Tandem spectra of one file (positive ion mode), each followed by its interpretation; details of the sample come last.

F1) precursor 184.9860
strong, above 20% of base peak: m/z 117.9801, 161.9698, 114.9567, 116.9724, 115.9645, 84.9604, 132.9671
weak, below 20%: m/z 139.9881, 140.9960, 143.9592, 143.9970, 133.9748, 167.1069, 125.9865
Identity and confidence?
Likely inorganic or metal-containing ion. tR 36.8 min.

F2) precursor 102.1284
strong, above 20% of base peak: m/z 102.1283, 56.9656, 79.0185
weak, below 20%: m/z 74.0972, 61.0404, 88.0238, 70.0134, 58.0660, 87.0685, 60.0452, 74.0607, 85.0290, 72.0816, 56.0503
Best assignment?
Best ion formula, uncertain: C6H16N+. tR 36.8 min.

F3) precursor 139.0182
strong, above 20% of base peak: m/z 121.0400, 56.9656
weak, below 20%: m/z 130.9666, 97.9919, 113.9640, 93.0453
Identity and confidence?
Likely calcium adduct ion: CaC4H7N2O+. tR 36.5 min.

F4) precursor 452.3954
strong, above 20% of base peak: m/z 239.1491 [C10H23O6+], 89.0603, 133.0861
weak, below 20%: m/z 177.1122, 435.3670, 151.0967 [C6H15O4+], 195.1235
Which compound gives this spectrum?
Tentatively CCCCCCCCCCCCCCOCCOCCOCCOCCOCCO or a related isomer (C24H50O6, [M+NH4]+). Class: Organooxygen compounds. tR 36.8 min.
Ranked candidates for C24H50O6 [M+NH4]+: 60% CCCCCCCCCCCCCCOCCOCCOCCOCCOCCO; 40% not listed

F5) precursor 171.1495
strong, above 20% of base peak: m/z 171.1494 [C9H19N2O+ precursor], 89.0716 [C3H9N2O+ (loss of C6H10)], 72.0451 [C3H6NO+ (loss of C6H13N)], 88.9532
weak, below 20%: m/z 83.0862 [C6H11+ (loss of C3H8N2O)], 130.0502, 106.9636, 72.0814 [C4H10N+ (loss of C5H9NO)], 84.0450 [C4H6NO+ (loss of C5H13N)], 130.1595, 55.0551
Which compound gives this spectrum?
[M+H]+ of C9H18N2O; best candidate, uncertain: 3-Cyclohexyl-1,1-dimethylurea, CN(C)C(=O)NC1CCCCC1. tR 36.7 min.
Ranked candidates for C9H18N2O [M+H]+: 55% 3-Cyclohexyl-1,1-dimethylurea, CN(C)C(=O)NC1CCCCC1; 45% not listed

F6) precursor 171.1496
strong, above 20% of base peak: m/z 171.1494 [C9H19N2O+ precursor], 89.0716 [C3H9N2O+ (loss of C6H10)], 72.0451 [C3H6NO+ (loss of C6H13N)], 88.9532
weak, below 20%: m/z 83.0862 [C6H11+ (loss of C3H8N2O)], 130.0500, 106.9635, 72.0815 [C4H10N+ (loss of C5H9NO)], 84.0450 [C4H6NO+ (loss of C5H13N)], 130.1594, 147.9899, 107.0857
Which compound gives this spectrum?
[M+H]+ of C9H18N2O; best candidate, uncertain: 3-Cyclohexyl-1,1-dimethylurea, CN(C)C(=O)NC1CCCCC1. tR 36.6 min.
Ranked candidates for C9H18N2O [M+H]+: 55% 3-Cyclohexyl-1,1-dimethylurea, CN(C)C(=O)NC1CCCCC1; 45% not listed

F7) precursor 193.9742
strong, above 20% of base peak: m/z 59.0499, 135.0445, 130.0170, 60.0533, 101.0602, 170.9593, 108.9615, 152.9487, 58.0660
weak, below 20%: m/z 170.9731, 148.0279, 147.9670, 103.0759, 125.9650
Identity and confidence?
No confident formula. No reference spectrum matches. tR 36.8 min.

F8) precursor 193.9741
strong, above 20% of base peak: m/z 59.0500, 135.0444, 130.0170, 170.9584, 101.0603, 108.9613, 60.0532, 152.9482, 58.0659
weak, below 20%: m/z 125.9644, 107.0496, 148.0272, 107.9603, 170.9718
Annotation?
No confident formula. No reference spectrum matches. tR 36.4 min.

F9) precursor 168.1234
strong, above 20% of base peak: m/z 89.0603 [C4H9O2+ (loss of C2H9NO2)], 84.9603, 151.0967 [C6H15O4+ (loss of NH3)]
weak, below 20%: m/z 85.9637, 133.0861 [C6H13O3+ (loss of H2O + NH3)], 126.9723, 102.9707, 107.0707 [C4H11O3+ (loss of C2H7NO)], 140.9513, 125.9862, 145.0003, 144.9826, 143.9970, 103.9741
What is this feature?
Tentatively Triethylene glycol, OCCOCCOCCO or a related isomer (C6H14O4, [M+NH4]+). Class: Organooxygen compounds. tR 36.7 min.
Ranked candidates for C6H14O4 [M+NH4]+: 49% Triethylene glycol, OCCOCCOCCO; 51% not listed

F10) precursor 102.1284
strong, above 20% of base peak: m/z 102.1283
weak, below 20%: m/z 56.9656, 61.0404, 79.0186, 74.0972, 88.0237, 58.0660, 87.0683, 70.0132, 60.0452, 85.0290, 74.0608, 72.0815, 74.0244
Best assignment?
Best ion formula, uncertain: C6H16N+. tR 36.6 min.

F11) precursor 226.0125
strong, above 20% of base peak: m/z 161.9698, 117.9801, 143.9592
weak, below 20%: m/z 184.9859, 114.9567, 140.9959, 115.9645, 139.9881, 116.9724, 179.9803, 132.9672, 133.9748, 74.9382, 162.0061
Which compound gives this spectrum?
Likely inorganic or metal-containing ion. tR 36.7 min.

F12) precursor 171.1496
strong, above 20% of base peak: m/z 171.1495 [C9H19N2O+ precursor], 89.0716 [C3H9N2O+ (loss of C6H10)], 72.0452 [C3H6NO+ (loss of C6H13N)], 88.9533
weak, below 20%: m/z 83.0862 [C6H11+ (loss of C3H8N2O)], 130.0502, 72.0816 [C4H10N+ (loss of C5H9NO)], 130.1594, 106.9636, 84.0452 [C4H6NO+ (loss of C5H13N)], 147.9901, 129.9792
What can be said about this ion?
[M+H]+ of C9H18N2O; best candidate, uncertain: 3-Cyclohexyl-1,1-dimethylurea, CN(C)C(=O)NC1CCCCC1. tR 36.8 min.
Ranked candidates for C9H18N2O [M+H]+: 55% 3-Cyclohexyl-1,1-dimethylurea, CN(C)C(=O)NC1CCCCC1; 45% not listed

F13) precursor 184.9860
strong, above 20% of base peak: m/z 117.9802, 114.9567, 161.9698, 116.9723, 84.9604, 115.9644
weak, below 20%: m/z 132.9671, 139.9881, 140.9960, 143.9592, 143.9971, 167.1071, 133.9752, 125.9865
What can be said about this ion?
Likely inorganic or metal-containing ion. tR 36.6 min.

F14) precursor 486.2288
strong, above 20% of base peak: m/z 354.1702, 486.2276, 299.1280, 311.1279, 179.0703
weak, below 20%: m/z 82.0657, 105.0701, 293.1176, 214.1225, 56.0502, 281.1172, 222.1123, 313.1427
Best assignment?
Candidate ion formulas, none certain: C30H32NO5+ (91% of fragment height). The first would be C30H31NO5 as [M+H]+. If C30H32NO5+: peaks explained: 354.1702 C21H24NO4+, 311.1279 C19H19O4+, 299.1280 C18H19O4+, 293.1176 C19H17O3+, 214.1225 C14H16NO+, 179.0703 C10H11O3+, 105.0701 C8H9+, 82.0657 C5H8N+. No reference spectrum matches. tR 36.4 min.

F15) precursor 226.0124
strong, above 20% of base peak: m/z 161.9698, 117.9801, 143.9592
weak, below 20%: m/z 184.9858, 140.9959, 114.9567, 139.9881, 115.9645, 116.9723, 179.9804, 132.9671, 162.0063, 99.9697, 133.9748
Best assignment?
Likely inorganic or metal-containing ion. tR 36.5 min.

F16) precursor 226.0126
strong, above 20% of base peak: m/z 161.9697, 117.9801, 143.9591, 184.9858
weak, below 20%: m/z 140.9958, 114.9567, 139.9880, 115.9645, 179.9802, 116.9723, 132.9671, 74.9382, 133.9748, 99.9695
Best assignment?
Likely inorganic or metal-containing ion. tR 36.6 min.

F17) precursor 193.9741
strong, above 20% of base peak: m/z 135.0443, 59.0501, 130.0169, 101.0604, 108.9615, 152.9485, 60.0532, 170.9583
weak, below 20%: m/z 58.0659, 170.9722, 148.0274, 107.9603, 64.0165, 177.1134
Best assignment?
No confident formula. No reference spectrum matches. tR 36.6 min.

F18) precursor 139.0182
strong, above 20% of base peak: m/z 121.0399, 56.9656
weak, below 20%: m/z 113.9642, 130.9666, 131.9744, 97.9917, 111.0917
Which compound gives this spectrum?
Likely calcium adduct ion: CaC4H7N2O+. tR 36.9 min.

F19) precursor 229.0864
strong, above 20% of base peak: m/z 229.0862 [C14H13O3+ precursor]
weak, below 20%: m/z 201.0914 [C13H13O2+ (loss of CO)], 131.0495 [C9H7O+ (loss of C5H6O2)], 164.9669, 163.9653, 186.0674 [C12H10O2+•], 141.0702 [C11H9+ (loss of C3H4O3)], 169.0654 [C12H9O+ (loss of C2H4O2)], 183.0812 [C13H11O+ (loss of CH2O2)], 197.0603 [C13H9O2+ (loss of CH4O)], 119.9753, 163.9410, 179.0493 [C13H7O+ (loss of CH6O2)], 187.9594
Which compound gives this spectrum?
[M+H]+ of C14H12O3; best candidate, uncertain: Desmethoxyyangonin, COc1cc(C=Cc2ccccc2)oc(=O)c1. Class: Kavalactones. tR 36.8 min.
Ranked candidates for C14H12O3 [M+H]+: 55% Desmethoxyyangonin, COc1cc(C=Cc2ccccc2)oc(=O)c1; 45% not listed

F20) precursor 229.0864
strong, above 20% of base peak: m/z 229.0861 [C14H13O3+ precursor]
weak, below 20%: m/z 201.0914 [C13H13O2+ (loss of CO)], 131.0494 [C9H7O+ (loss of C5H6O2)], 164.9670, 163.9648, 186.0686 [C12H10O2+•], 141.0701 [C11H9+ (loss of C3H4O3)], 119.9755, 169.0648 [C12H9O+ (loss of C2H4O2)], 197.0606 [C13H9O2+ (loss of CH4O)], 163.9409, 183.0808 [C13H11O+ (loss of CH2O2)], 211.0755 [C14H11O2+ (loss of H2O)], 179.0500 [C13H7O+ (loss of CH6O2)]
Identity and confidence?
[M+H]+ of C14H12O3; best candidate, uncertain: Desmethoxyyangonin, COc1cc(C=Cc2ccccc2)oc(=O)c1. Class: Kavalactones. tR 36.7 min.
Ranked candidates for C14H12O3 [M+H]+: 55% Desmethoxyyangonin, COc1cc(C=Cc2ccccc2)oc(=O)c1; 45% not listed

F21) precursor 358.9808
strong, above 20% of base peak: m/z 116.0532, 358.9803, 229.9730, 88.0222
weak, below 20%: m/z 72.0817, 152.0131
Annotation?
Likely aluminium adduct ion: AlC15H8O7S+. tR 36.8 min.

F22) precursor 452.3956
strong, above 20% of base peak: m/z 239.1492 [C10H23O6+], 89.0603, 133.0862
weak, below 20%: m/z 177.1124, 151.0966 [C6H15O4+], 435.3687 [C24H51O6+ (loss of NH3)], 195.1228
Best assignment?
Tentatively CCCCCCCCCCCCCCOCCOCCOCCOCCOCCO or a related isomer (C24H50O6, [M+NH4]+). Class: Organooxygen compounds. tR 36.8 min.
Ranked candidates for C24H50O6 [M+NH4]+: 60% CCCCCCCCCCCCCCOCCOCCOCCOCCOCCO; 40% not listed

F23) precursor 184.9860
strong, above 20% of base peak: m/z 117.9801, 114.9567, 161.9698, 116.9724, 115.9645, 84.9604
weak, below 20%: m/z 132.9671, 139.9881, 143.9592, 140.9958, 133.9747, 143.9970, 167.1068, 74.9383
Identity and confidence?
Likely inorganic or metal-containing ion. tR 36.7 min.

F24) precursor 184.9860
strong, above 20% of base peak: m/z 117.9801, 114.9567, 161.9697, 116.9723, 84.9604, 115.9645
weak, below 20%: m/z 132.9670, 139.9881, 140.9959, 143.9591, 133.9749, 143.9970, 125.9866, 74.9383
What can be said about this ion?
Likely inorganic or metal-containing ion. tR 36.7 min.

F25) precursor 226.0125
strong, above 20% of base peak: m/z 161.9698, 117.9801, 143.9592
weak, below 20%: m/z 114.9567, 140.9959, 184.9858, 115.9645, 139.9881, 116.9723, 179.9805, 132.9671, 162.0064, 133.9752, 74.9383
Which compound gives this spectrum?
Likely inorganic or metal-containing ion. tR 36.8 min.

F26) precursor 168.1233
strong, above 20% of base peak: m/z 89.0603 [C4H9O2+ (loss of C2H9NO2)], 151.0966 [C6H15O4+ (loss of NH3)], 84.9603
weak, below 20%: m/z 133.0860 [C6H13O3+ (loss of H2O + NH3)], 85.9637, 102.9707, 126.9721, 107.0709 [C4H11O3+ (loss of C2H7NO)], 144.9830, 125.9867, 120.9812, 143.9970
What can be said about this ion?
Tentatively Triethylene glycol, OCCOCCOCCO or a related isomer (C6H14O4, [M+NH4]+). Class: Organooxygen compounds. tR 36.9 min.
Ranked candidates for C6H14O4 [M+NH4]+: 49% Triethylene glycol, OCCOCCOCCO; 51% not listed

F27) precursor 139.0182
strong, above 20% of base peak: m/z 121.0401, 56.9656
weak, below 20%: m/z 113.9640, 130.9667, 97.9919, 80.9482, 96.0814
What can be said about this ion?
Likely calcium adduct ion: CaC4H7N2O+. tR 36.7 min.

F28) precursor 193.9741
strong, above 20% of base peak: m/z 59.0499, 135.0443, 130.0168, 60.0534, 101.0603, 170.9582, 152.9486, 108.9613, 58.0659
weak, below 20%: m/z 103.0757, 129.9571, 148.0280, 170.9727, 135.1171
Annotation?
No confident formula. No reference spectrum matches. tR 36.7 min.

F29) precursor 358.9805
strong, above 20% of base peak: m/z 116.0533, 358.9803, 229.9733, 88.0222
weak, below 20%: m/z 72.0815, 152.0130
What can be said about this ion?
Likely aluminium adduct ion: AlC15H8O7S+. tR 36.7 min.

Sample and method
Source: Piper methysticum
Acquired on: Q Exactive
Material: leaf
Strain: Honokane
Dataset: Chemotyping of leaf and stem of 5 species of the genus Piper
